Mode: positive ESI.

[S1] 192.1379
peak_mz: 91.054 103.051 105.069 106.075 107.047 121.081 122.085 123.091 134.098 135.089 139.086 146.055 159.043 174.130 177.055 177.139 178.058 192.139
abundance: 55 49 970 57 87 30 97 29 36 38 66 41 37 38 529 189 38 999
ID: Composition C12H18NO+; not identified further. This scan alone may not settle the call. RT 1.3 min.
Fragment ions: 192.139 C12H18NO+ precursor; 105.069 C8H9+ (loss of C4H9NO); 91.054 C7H7+

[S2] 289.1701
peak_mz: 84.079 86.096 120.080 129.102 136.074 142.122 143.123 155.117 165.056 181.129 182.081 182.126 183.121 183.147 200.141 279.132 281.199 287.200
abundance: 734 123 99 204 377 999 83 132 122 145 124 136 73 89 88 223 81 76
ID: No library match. Formula: undetermined. Fragments with one fitting formula: 86.096 C5H12N+, 84.079 C5H10N+. Commonly read as 84.079 (lysine or pipecolate immonium), though other structures fit. RT 1.3 min.

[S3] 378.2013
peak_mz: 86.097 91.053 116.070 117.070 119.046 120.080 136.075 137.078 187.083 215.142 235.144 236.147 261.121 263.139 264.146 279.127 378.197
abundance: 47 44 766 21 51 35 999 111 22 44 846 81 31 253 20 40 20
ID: Tentatively Tyr-Val-Pro, CC(C)C(NC(=O)C(N)Cc1ccc(O)cc1)C(=O)N1CCCC1C(=O)O or a related isomer (C19H27N3O5, [M+H]+). Class: Carboxylic acids and derivatives. RT 1.3 min.
Possible structures for C19H27N3O5 [M+H]+ (probability): 0.27 Val-Tyr-Pro, CC(C)C(N)C(=O)NC(Cc1ccc(O)cc1)C(=O)N1CCCC1C(=O)O; 0.20 Tyr-Val-Pro, CC(C)C(NC(=O)C(N)Cc1ccc(O)cc1)C(=O)N1CCCC1C(=O)O; 0.53 none of these
Fragment ions: 378.197 C19H28N3O5+ precursor; 263.139 C14H19N2O3+; 235.144 C13H19N2O2+; 215.142 C15H19O+; 136.075 C8H10NO+; 119.046 C3H7N2O3+; 116.070 C5H10NO2+; 91.053 C7H7+; 86.097 C5H12N+

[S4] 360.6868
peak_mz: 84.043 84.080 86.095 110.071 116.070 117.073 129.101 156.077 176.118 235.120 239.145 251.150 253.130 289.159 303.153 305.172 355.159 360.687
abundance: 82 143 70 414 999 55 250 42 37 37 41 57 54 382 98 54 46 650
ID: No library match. Formula: undetermined. Fragments with one fitting formula: 116.070 C5H10NO2+, 86.095 C5H12N+, 84.080 C5H10N+. RT 1.4 min.

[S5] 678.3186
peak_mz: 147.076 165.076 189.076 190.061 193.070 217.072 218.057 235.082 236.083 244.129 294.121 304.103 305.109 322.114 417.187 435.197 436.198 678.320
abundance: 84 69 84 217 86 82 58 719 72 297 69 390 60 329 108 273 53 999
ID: Tentative composition C29H44N9O10+. RT 1.4 min.
Fragment ions: 678.320 C29H44N9O10+ precursor; 218.057 C10H8N3O3+; 190.061 C9H8N3O2+; 147.076 C5H11N2O3+

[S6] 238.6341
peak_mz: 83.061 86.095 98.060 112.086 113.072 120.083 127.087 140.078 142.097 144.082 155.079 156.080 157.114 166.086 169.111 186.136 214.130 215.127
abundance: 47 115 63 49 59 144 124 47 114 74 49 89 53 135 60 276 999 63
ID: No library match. Formula: undetermined. RT 1.4 min.

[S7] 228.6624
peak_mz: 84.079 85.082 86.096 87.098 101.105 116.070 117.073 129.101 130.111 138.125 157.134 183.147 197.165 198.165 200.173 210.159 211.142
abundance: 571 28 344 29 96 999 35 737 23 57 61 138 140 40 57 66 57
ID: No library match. Formula: undetermined. RT 1.5 min.

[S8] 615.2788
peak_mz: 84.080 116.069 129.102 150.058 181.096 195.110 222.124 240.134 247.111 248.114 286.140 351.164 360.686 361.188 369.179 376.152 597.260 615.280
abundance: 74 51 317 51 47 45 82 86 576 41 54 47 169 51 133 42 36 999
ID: Likely formula C26H42N6O9S ([M+H]+, ion C26H43N6O9S+). RT 1.5 min.
Fragment ions: 615.280 C26H43N6O9S+ precursor; 240.134 C11H18N3O3+; 222.124 C11H16N3O2+; 181.096 C9H13N2O2+; 150.058 C5H12NO2S+; 129.102 C6H13N2O+; 116.069 C5H10NO2+; 84.080 C5H10N+

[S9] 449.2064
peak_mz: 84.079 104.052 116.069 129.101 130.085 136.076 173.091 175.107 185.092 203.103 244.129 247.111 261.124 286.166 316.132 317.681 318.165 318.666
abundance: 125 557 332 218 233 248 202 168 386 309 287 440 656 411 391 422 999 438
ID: Tentative composition C18H33N4O7S+. This scan alone may not settle the call. RT 1.5 min.
Possible structures for C18H32N4O7S [M+H]+ (probability): 0.24 CSCCC(NC(=O)C(NC(=O)C(N)C(C)O)C(C)O)C(=O)N1CCCC1C(=O)O; 0.76 none of these
Fragment ions: 286.166 C14H24NO5+; 261.124 C11H21N2O3S+; 247.111 C10H19N2O3S+; 244.129 C10H18N3O4+; 203.103 C8H15N2O4+; 185.092 C8H13N2O3+; 175.107 C7H15N2O3+; 173.091 C7H13N2O3+; 136.076 C8H10NO+; 130.085 C6H12NO2+; 129.101 C6H13N2O+; 116.069 C5H10NO2+; 104.052 C4H10NS+; 84.079 C5H10N+

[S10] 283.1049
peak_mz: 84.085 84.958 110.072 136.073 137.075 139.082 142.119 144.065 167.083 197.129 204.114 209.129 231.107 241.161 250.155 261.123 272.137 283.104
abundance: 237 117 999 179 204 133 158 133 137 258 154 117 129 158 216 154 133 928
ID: Composition C14H16N2NaO3+; not identified further. Another ion of the same compound would help confirm this. RT 1.5 min.

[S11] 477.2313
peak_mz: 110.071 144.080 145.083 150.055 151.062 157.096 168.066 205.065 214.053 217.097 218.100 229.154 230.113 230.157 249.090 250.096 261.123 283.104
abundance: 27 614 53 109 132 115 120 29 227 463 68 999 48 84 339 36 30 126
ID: Tentative composition C21H34N4NaO7+. Another ion of the same compound would help confirm this. RT 1.5 min.
Fragment ions: 168.066 C8H10NO3+; 157.096 C7H13N2O2+; 150.055 C8H8NO2+; 144.080 C10H10N+

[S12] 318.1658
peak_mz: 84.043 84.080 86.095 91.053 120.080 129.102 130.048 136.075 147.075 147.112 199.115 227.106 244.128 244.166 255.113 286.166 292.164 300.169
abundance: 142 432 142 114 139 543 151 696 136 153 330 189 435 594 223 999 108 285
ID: Tentative composition C13H24N3O6+. The call may need more than this one scan. RT 1.5 min.
Possible structures for C13H23N3O6 [M+H]+ (probability): 0.11 Leu-Asp-Ala, CC(C)CC(N)C(=O)NC(CC(=O)O)C(=O)NC(C)C(=O)O; 0.06 Ile-Asp-Ala, CCC(C)C(N)C(=O)NC(CC(=O)O)C(=O)NC(C)C(=O)O; 0.83 none of these
Fragment ions: 244.166 C11H22N3O3+ (loss of C2H2O3); 244.128 C10H18N3O4+ (loss of C3H6O2); 147.112 C6H15N2O2+; 147.075 C5H11N2O3+; 136.075 C8H10NO+; 130.048 C5H8NO3+; 129.102 C6H13N2O+; 120.080 C8H10N+; 91.053 C7H7+; 86.095 C5H12N+; 84.080 C5H10N+; 84.043 C4H6NO+

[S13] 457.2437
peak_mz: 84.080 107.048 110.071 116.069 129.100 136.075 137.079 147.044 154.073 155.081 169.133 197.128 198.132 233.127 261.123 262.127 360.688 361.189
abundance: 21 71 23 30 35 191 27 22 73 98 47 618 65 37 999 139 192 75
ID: Tentatively Mabetailiamide, CC(C)C1NC(=O)C2CCCN2C(=O)C(Cc2ccc(O)cc2)NC(=O)C2CCCN2C1=O or a related isomer (C24H32N4O5, [M+H]+). Class: Carboxylic acids and derivatives. RT 1.6 min.
Possible structures for C24H32N4O5 [M+H]+ (probability): 0.55 Mabetailiamide, CC(C)C1NC(=O)C2CCCN2C(=O)C(Cc2ccc(O)cc2)NC(=O)C2CCCN2C1=O; 0.45 none of these
Fragment ions: 261.123 C14H17N2O3+; 197.128 C10H17N2O2+; 169.133 C9H17N2O+; 155.081 C7H11N2O2+; 136.075 C8H10NO+; 107.048 C7H7O+

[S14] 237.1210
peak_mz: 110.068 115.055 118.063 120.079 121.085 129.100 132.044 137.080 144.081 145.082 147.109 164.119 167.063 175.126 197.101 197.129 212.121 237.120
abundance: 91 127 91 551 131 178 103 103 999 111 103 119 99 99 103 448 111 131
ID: Tentative composition C12H17N2O3+. This scan alone may not settle the call. RT 1.6 min.
Fragment ions: 144.081 C10H10N+ (loss of C2H7NO3); 132.044 C8H6NO+; 120.079 C8H10N+; 115.055 C9H7+

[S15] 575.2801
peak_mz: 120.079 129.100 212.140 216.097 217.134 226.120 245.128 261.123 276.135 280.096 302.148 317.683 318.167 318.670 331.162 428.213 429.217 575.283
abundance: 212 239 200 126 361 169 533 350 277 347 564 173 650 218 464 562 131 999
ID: Likely formula C27H38N6O8 ([M+H]+, ion C27H39N6O8+). RT 1.7 min.
Possible structures for C27H38N6O8 [M+H]+ (probability): 0.48 NC(=O)CCC(NC(=O)C1CCCN1C(=O)C1CCCN1C(=O)C(N)Cc1ccccc1)C(=O)NC(CO)C(=O)O; 0.52 none of these
Fragment ions: 575.283 C27H39N6O8+ precursor; 302.148 C16H20N3O3+; 280.096 C17H14NO3+; 261.123 C14H17N2O3+; 245.128 C14H17N2O2+; 217.134 C13H17N2O+; 216.097 C8H14N3O4+; 120.079 C8H10N+

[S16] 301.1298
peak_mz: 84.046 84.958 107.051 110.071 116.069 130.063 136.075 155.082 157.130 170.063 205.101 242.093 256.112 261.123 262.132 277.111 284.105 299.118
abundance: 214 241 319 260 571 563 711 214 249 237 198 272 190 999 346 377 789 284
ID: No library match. Ranked ion formulas (unconfirmed): C14H22ClN2O3+, score 0.09. Fragments with one fitting formula: 116.069 C5H10NO2+. RT 1.7 min.

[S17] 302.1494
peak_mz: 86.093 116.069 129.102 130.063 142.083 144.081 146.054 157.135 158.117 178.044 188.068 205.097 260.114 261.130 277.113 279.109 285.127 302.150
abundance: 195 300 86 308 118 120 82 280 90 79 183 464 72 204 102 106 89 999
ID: Tentative composition C16H20N3O3+. This scan alone may not settle the call. RT 1.7 min.

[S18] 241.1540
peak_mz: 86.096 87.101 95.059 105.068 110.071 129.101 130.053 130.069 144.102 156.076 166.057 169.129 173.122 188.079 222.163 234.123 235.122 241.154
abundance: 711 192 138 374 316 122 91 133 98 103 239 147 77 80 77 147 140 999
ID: Composition C12H21N2O3+; not identified further. This scan alone may not settle the call. RT 1.7 min.

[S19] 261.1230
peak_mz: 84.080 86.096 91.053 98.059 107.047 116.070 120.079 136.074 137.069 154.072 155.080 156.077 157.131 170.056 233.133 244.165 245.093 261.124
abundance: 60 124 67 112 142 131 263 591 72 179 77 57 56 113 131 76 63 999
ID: Likely cyclo(tyrosyl-prolyl), O=C1NC(Cc2ccc(O)cc2)C(=O)N2CCCC12 or a close isomer (C14H16N2O3, [M+H]+). Class: Carboxylic acids and derivatives. RT 1.8 min.
Possible structures for C14H16N2O3 [M+H]+ (probability): 0.83 cyclo(tyrosyl-prolyl), O=C1NC(Cc2ccc(O)cc2)C(=O)N2CCCC12; 0.07 O=C1NC2CCCN(C2=O)C1Cc1ccc(O)cc1; 0.10 none of these
Fragment ions: 261.124 C14H17N2O3+ precursor; 245.093 C13H13N2O3+ (loss of CH4); 155.080 C7H11N2O2+; 137.069 C7H9N2O+; 136.074 C8H10NO+; 120.079 C8H10N+; 116.070 C5H10NO2+; 107.047 C7H7O+; 98.059 C5H8NO+; 91.053 C7H7+; 86.096 C5H12N+; 84.080 C5H10N+

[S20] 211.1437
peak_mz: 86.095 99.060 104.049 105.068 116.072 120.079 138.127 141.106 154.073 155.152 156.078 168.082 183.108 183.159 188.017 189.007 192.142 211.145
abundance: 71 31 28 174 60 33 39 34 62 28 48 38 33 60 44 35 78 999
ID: Tentative composition C11H19N2O2+. This scan alone may not settle the call. RT 1.8 min.

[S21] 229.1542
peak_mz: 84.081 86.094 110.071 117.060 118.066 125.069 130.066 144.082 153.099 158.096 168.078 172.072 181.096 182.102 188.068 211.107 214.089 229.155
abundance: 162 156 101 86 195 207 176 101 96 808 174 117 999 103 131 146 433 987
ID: Likely formula C11H20N2O3 ([M+H]+, ion C11H21N2O3+). Class: Carboxylic acids and derivatives. This scan alone may not settle the call. RT 1.8 min.
Fragment ions: 229.155 C11H21N2O3+ precursor; 181.096 C9H13N2O2+ (loss of C2H8O); 158.096 C11H12N+ (loss of H9NO3); 130.066 C9H8N+ (loss of C2H13NO3); 125.069 C6H9N2O+; 118.066 C8H8N+; 84.081 C5H10N+

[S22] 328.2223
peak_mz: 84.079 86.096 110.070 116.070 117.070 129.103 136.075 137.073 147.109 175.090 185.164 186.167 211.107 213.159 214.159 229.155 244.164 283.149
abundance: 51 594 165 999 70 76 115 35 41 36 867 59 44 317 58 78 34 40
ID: Tentatively Leu-Val-Pro, CC(C)CC(N)C(=O)NC(C(=O)N1CCCC1C(=O)O)C(C)C or a related isomer (C16H29N3O4, [M+H]+). Class: Carboxylic acids and derivatives. RT 1.8 min.
Possible structures for C16H29N3O4 [M+H]+ (probability): 0.10 Ile-Val-Pro, CCC(C)C(N)C(=O)NC(C(=O)N1CCCC1C(=O)O)C(C)C; 0.08 Val-Ile-Pro, CCC(C)C(NC(=O)C(N)C(C)C)C(=O)N1CCCC1C(=O)O; 0.06 Leu-Val-Pro, CC(C)CC(N)C(=O)NC(C(=O)N1CCCC1C(=O)O)C(C)C; 0.04 Val-Leu-Pro, CC(C)CC(NC(=O)C(N)C(C)C)C(=O)N1CCCC1C(=O)O; 0.72 none of these
Fragment ions: 229.155 C11H21N2O3+ (loss of C5H9NO); 214.159 C15H20N+; 213.159 C11H21N2O2+; 211.107 C10H15N2O3+; 185.164 C10H21N2O+; 136.075 C8H10NO+; 129.103 C6H13N2O+; 116.070 C5H10NO2+; 110.070 C5H8N3+; 86.096 C5H12N+

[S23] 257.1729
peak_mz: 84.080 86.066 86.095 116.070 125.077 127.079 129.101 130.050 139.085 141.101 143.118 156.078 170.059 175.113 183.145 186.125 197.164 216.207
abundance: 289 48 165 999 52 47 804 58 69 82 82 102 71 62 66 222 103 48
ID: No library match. Formula: undetermined. Fragments with one fitting formula: 86.095 C5H12N+, 84.080 C5H10N+. Commonly read as 86.095 (leucine or isoleucine immonium), 84.080 (lysine or pipecolate immonium), though other structures fit. RT 1.9 min.

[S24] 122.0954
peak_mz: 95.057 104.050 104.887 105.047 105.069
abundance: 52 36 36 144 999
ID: Composition C8H12N+; not identified further. This scan alone may not settle the call. RT 1.9 min.
Fragment ions: 105.069 C8H9+ (loss of NH3)

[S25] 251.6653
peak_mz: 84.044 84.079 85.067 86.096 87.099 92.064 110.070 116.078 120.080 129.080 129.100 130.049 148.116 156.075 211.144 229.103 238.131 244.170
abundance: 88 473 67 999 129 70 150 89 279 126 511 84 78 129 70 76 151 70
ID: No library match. Formula: undetermined. RT 1.9 min.

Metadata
Sample origin: Enterococcus faecium
Instrument: maXis 4G
Study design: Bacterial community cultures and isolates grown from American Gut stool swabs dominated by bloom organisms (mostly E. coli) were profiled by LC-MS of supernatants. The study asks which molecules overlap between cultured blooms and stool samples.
Medium: tryptic soy broth
Material: culture supernatant
Extract: solid-phase extraction, methanol eluate
Dataset: AMG Bloom Attack
Accession: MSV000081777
